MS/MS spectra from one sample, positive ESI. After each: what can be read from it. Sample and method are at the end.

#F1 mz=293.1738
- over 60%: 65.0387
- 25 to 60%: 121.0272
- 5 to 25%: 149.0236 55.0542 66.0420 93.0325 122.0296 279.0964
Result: Best ion formula, uncertain: C17H25O4+. Likely class: Benzene and substituted derivatives. Estimated probability 0.61. Retention 17.3 min.
Peaks:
149.0236 C8H5O3+
121.0272 C7H5O2+
93.0325 C6H5O+
65.0387 C5H5+
55.0542 C4H7+
Structure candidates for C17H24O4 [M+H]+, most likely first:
1-O-butyl 2-O-pentyl benzene-1,2-dicarboxylate, CCCCCOC(=O)c1ccccc1C(=O)OCCCC: 4%
monoisononyl phthalate, CC(C)CCCCCCOC(=O)c1ccccc1C(=O)O: 4%
2-nonoxycarbonylbenzoic acid, CCCCCCCCCOC(=O)c1ccccc1C(=O)O: 4%
other: 88%

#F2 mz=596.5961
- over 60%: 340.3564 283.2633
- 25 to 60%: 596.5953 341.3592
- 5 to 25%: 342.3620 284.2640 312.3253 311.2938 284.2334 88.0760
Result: Best ion formula, uncertain: C38H78NO3+. Estimated probability 0.59. Retention 17.2 min.
Peaks:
596.5953 C38H78NO3+ precursor
340.3564 C22H46NO+
312.3253 C20H42NO+
311.2938 C20H39O2+
283.2633 C18H35O2+
88.0760 C4H10NO+

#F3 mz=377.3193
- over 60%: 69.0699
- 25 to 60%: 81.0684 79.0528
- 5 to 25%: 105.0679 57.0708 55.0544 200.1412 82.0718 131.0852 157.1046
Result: Best ion formula, uncertain: C28H41+. Retention 17.3 min.

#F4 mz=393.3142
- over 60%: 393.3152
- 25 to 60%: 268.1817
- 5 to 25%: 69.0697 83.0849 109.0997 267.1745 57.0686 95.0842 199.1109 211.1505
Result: Best ion formula, uncertain: C28H41O+. Estimated probability 0.87. Retention 17.4 min.
Peaks:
393.3152 C28H41O+ precursor
268.1817 C19H24O+•
267.1745 C19H23O+
199.1109 C14H15O+
83.0849 C6H11+
69.0697 C5H9+
Structure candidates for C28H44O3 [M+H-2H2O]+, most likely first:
Ergosterol peroxide, CC(C)C(C)C=CC(C)C1CCC2C1(C)CCC1C23C=CC2(CC(O)CCC12C)OO3: 25%
3beta,5alpha-dihydroxyergosta-7,22-dien-6-one, CC(C)C(C)C=CC(C)C1CCC2C3=CC(=O)C4(O)CC(O)CCC4(C)C3CCC21C: 22%
other: 53%

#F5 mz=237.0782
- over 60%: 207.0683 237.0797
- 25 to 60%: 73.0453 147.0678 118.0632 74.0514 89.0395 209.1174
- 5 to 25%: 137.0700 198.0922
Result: Reads as siloxane background ion. A better scan would help confirm this. Estimated probability 0.93. Retention 17.2 min.

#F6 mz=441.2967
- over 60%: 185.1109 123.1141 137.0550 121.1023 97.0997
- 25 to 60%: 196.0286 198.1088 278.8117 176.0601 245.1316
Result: Best ion formula, uncertain: C26H42NaO4+. A better scan would help confirm this. Retention 17.2 min.

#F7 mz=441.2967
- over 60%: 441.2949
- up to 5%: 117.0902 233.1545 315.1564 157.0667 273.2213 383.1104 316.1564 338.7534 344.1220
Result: Best ion formula, uncertain: C26H42NaO4+. Likely class: Benzene and substituted derivatives. A better scan would help confirm this. Estimated probability 0.68. Retention 17.3 min.
Peaks:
441.2949 C26H42NaO4+ precursor
315.1564 C17H24NaO4+
273.2213 C19H29O+
233.1545 C15H21O2+
117.0902 C6H13O2+
Structure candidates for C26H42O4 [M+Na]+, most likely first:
Diisononyl phthalate, CC(C)CCCCCCOC(=O)c1ccccc1C(=O)OCCCCCCC(C)C: 19%
Bis(3,5,5-trimethylhexyl) phthalate, CC(CCOC(=O)c1ccccc1C(=O)OCCC(C)CC(C)(C)C)CC(C)(C)C: 3%
other: 78%

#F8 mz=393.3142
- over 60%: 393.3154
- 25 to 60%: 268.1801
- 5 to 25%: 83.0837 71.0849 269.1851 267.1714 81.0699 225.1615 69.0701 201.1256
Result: Best ion formula, uncertain: C28H41O+. A better scan would help confirm this. Retention 17.3 min.

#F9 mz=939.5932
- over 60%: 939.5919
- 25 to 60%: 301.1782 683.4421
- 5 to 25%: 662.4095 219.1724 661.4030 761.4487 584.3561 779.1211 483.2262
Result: [M+Na]+ of C56H84O10; best candidate, uncertain: CC(C)(C)c1cc(CCC(=O)OCC(CO)(COC(=O)CCc2cc(C(C)(C)C)c(O)c(C(C)(C)C)c2)COC(=O)CCc2cc(C(C)(C)C)c(O)c(C(C)(C)C)c2)cc(C(C)(C)C)c1O. Another ion of the same compound would help confirm this. Estimated probability 0.55. Retention 17.2 min.
Peaks:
939.5919 C56H84NaO10+ precursor
661.4030 C39H58NaO7+
219.1724 C13H24NaO+

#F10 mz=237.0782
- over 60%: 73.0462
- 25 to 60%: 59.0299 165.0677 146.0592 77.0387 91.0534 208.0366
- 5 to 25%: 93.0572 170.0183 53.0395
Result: Reads as siloxane background ion. A better scan would help confirm this. Estimated probability 0.93. Retention 17.3 min.

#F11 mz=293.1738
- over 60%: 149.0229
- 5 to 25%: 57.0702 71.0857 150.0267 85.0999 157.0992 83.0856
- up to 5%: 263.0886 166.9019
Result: Tentatively 2-nonoxycarbonylbenzoic acid, CCCCCCCCCOC(=O)c1ccccc1C(=O)O or a related isomer (C17H24O4, [M+H]+). Likely class: Benzene and substituted derivatives. Estimated probability 0.51. Retention 17.3 min.
Peaks:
149.0229 C8H5O3+
83.0856 C6H11+
71.0857 C5H11+
57.0702 C4H9+
Structure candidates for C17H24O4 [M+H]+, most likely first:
monoisononyl phthalate, CC(C)CCCCCCOC(=O)c1ccccc1C(=O)O: 18%
2-nonoxycarbonylbenzoic acid, CCCCCCCCCOC(=O)c1ccccc1C(=O)O: 17%
other: 65%

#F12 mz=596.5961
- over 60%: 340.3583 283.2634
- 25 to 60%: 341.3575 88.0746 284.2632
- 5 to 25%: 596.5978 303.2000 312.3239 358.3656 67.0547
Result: Best ion formula, uncertain: C38H78NO3+. Estimated probability 0.59. Retention 17.3 min.
Peaks:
596.5978 C38H78NO3+ precursor
358.3656 C22H48NO2+
340.3583 C22H46NO+
312.3239 C20H42NO+
283.2634 C18H35O2+
88.0746 C4H10NO+
67.0547 C5H7+

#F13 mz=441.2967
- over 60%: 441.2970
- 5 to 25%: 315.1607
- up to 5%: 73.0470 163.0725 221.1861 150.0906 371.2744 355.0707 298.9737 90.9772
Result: The ion is C26H42NaO4+. A better scan would help confirm this. Retention 17.2 min.

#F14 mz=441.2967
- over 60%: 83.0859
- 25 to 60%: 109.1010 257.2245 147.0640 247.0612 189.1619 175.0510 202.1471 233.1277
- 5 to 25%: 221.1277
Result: Best ion formula, uncertain: C26H42NaO4+. A better scan would help confirm this. Estimated probability 0.75. Retention 17.3 min.
Peaks:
147.0640 C6H11O4+
109.1010 C8H13+
83.0859 C6H11+
Structure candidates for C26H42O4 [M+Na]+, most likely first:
Diisononyl phthalate, CC(C)CCCCCCOC(=O)c1ccccc1C(=O)OCCCCCCC(C)C: 28%
bis(2-methyloctyl) benzene-1,2-dicarboxylate, CCCCCCC(C)COC(=O)c1ccccc1C(=O)OCC(C)CCCCCC: 3%
other: 69%

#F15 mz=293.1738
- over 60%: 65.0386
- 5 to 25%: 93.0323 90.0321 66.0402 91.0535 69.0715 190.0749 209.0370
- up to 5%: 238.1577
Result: Best ion formula, uncertain: C17H25O4+. Likely class: Benzene and substituted derivatives. Estimated probability 0.53. Retention 17.4 min.
Peaks:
91.0535 C7H7+
65.0386 C5H5+

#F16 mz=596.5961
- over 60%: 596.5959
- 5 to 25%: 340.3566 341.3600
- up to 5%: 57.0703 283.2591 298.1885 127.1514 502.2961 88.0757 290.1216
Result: The ion is C38H78NO3+. Retention 17.3 min.

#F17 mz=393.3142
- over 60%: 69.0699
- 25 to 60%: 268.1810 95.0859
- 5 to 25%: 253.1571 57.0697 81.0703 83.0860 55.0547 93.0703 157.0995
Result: Best ion formula, uncertain: C28H41O+. A better scan would help confirm this. Estimated probability 0.80. Retention 17.4 min.
Peaks:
268.1810 C19H24O+•
253.1571 C18H21O+
95.0859 C7H11+
93.0703 C7H9+
83.0860 C6H11+
81.0703 C6H9+
69.0699 C5H9+
57.0697 C4H9+
55.0547 C4H7+

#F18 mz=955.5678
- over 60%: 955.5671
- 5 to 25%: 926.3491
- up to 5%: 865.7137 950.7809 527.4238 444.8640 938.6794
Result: Best ion formula, uncertain: C56H84KO10+. Another ion of the same compound would help confirm this. Retention 17.2 min.

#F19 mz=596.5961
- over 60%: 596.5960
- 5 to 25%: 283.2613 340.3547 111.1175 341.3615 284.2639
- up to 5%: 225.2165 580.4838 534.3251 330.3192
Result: The ion is C38H78NO3+. A better scan would help confirm this. Retention 17.3 min.

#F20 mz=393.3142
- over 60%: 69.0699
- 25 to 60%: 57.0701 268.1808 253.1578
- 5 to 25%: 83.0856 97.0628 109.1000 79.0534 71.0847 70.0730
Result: Best ion formula, uncertain: C28H41O+. A better scan would help confirm this. Estimated probability 0.80. Retention 17.4 min.
Peaks:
268.1808 C19H24O+•
253.1578 C18H21O+
109.1000 C8H13+
83.0856 C6H11+
79.0534 C6H7+
71.0847 C5H11+
69.0699 C5H9+
57.0701 C4H9+

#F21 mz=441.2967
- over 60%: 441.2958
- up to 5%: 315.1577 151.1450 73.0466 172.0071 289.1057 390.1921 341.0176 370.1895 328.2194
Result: Tentatively Diisononyl phthalate, CC(C)CCCCCCOC(=O)c1ccccc1C(=O)OCCCCCCC(C)C or a related isomer (C26H42O4, [M+Na]+). Retention 17.2 min.

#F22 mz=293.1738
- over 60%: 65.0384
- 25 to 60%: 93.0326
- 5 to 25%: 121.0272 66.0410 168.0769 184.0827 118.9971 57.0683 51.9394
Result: Likely formula C17H24O4 ([M+H]+, ion C17H25O4+). Likely class: Benzene and substituted derivatives. A better scan would help confirm this. Estimated probability 0.88. Retention 17.2 min.
Peaks:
93.0326 C6H5O+
65.0384 C5H5+

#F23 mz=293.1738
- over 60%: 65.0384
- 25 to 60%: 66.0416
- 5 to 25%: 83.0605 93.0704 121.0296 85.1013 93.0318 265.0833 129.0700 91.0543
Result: Likely formula C17H24O4 ([M+H]+, ion C17H25O4+). Likely class: Benzene and substituted derivatives. Estimated probability 0.82. Retention 17.3 min.
Peaks:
129.0700 C10H9+
93.0704 C7H9+
91.0543 C7H7+
85.1013 C6H13+
65.0384 C5H5+
Structure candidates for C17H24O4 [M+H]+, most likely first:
monoisononyl phthalate, CC(C)CCCCCCOC(=O)c1ccccc1C(=O)O: 15%
1-O-butyl 2-O-pentyl benzene-1,2-dicarboxylate, CCCCCOC(=O)c1ccccc1C(=O)OCCCC: 9%
2-nonoxycarbonylbenzoic acid, CCCCCCCCCOC(=O)c1ccccc1C(=O)O: 6%
other: 70%

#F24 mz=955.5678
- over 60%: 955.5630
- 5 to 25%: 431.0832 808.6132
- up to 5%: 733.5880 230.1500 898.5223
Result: Best ion formula, uncertain: C56H84KO10+. Another ion of the same compound would help confirm this. Retention 17.2 min.

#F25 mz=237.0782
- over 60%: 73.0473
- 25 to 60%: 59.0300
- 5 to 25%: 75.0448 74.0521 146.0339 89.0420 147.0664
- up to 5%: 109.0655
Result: Reads as siloxane background ion. Estimated probability 0.95. Retention 17.3 min.

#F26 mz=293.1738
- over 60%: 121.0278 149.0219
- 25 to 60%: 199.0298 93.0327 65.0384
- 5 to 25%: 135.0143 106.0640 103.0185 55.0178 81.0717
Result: Likely formula C17H24O4 ([M+H]+, ion C17H25O4+). Likely class: Benzene and substituted derivatives. Estimated probability 0.89. Retention 17.3 min.
Peaks:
121.0278 C7H5O2+
93.0327 C6H5O+
65.0384 C5H5+
55.0178 C3H3O+
Structure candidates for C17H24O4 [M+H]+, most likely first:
monoisononyl phthalate, CC(C)CCCCCCOC(=O)c1ccccc1C(=O)O: 17%
2-nonoxycarbonylbenzoic acid, CCCCCCCCCOC(=O)c1ccccc1C(=O)O: 9%
1-O-butyl 2-O-pentyl benzene-1,2-dicarboxylate, CCCCCOC(=O)c1ccccc1C(=O)OCCCC: 5%
2-(6-methyloctoxycarbonyl)benzoic acid, CCC(C)CCCCCOC(=O)c1ccccc1C(=O)O: 5%
2-(4,6-dimethylheptoxycarbonyl)benzoic acid, CC(C)CC(C)CCCOC(=O)c1ccccc1C(=O)O: 4%
other: 60%

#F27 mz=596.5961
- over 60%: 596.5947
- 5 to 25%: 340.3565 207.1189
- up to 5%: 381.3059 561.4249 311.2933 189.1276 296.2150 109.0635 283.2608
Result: Best ion formula, uncertain: C38H78NO3+. Retention 17.4 min.

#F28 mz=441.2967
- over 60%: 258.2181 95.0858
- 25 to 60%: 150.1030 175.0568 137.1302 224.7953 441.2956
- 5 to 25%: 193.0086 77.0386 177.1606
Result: Fragments with one fitting formula: 95.0858 C7H11+, 77.0386 C6H5+. Retention 17.2 min.

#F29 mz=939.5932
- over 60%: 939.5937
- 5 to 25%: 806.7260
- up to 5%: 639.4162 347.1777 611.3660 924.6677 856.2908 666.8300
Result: Best ion formula, uncertain: C56H84NaO10+. Another ion of the same compound would help confirm this. Retention 17.2 min.

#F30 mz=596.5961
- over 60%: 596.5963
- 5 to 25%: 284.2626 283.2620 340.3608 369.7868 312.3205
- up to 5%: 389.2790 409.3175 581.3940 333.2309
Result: Best ion formula, uncertain: C38H78NO3+. Retention 17.2 min.

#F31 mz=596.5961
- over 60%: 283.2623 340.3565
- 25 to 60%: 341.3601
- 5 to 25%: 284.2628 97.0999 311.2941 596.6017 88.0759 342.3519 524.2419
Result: The ion is C38H78NO3+. A better scan would help confirm this. Estimated probability 0.97. Retention 17.4 min.
Peaks:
596.6017 C38H78NO3+ precursor
340.3565 C22H46NO+
311.2941 C20H39O2+
283.2623 C18H35O2+

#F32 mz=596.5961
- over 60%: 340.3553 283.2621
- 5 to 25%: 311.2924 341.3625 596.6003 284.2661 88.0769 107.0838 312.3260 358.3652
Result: Best ion formula, uncertain: C38H78NO3+. Estimated probability 0.59. Retention 17.2 min.
Peaks:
596.6003 C38H78NO3+ precursor
358.3652 C22H48NO2+
340.3553 C22H46NO+
312.3260 C20H42NO+
311.2924 C20H39O2+
283.2621 C18H35O2+

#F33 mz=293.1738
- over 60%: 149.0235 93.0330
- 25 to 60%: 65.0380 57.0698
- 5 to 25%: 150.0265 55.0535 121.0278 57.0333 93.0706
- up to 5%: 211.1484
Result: Tentatively 2-nonoxycarbonylbenzoic acid, CCCCCCCCCOC(=O)c1ccccc1C(=O)O or a related isomer (C17H24O4, [M+H]+). Likely class: Benzene and substituted derivatives. Estimated probability 0.50. Retention 17.4 min.
Peaks:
149.0235 C8H5O3+
121.0278 C7H5O2+
93.0706 C7H9+
93.0330 C6H5O+
65.0380 C5H5+
57.0698 C4H9+
57.0333 C3H5O+
55.0535 C4H7+
Structure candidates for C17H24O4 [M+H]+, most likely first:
monoisononyl phthalate, CC(C)CCCCCCOC(=O)c1ccccc1C(=O)O: 12%
2-nonoxycarbonylbenzoic acid, CCCCCCCCCOC(=O)c1ccccc1C(=O)O: 8%
other: 80%

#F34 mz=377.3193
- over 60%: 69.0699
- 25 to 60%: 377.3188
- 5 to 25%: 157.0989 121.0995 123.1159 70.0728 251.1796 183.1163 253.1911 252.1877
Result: Best ion formula, uncertain: C28H41+. Estimated probability 0.79. Retention 17.3 min.
Peaks:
377.3188 C28H41+ precursor
252.1877 C19H24+•
251.1796 C19H23+
183.1163 C14H15+
123.1159 C9H15+
69.0699 C5H9+

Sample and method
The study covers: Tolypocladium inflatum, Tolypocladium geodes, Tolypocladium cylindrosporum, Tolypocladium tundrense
Instrument: 6545 Q-TOF LC/MS
Preparation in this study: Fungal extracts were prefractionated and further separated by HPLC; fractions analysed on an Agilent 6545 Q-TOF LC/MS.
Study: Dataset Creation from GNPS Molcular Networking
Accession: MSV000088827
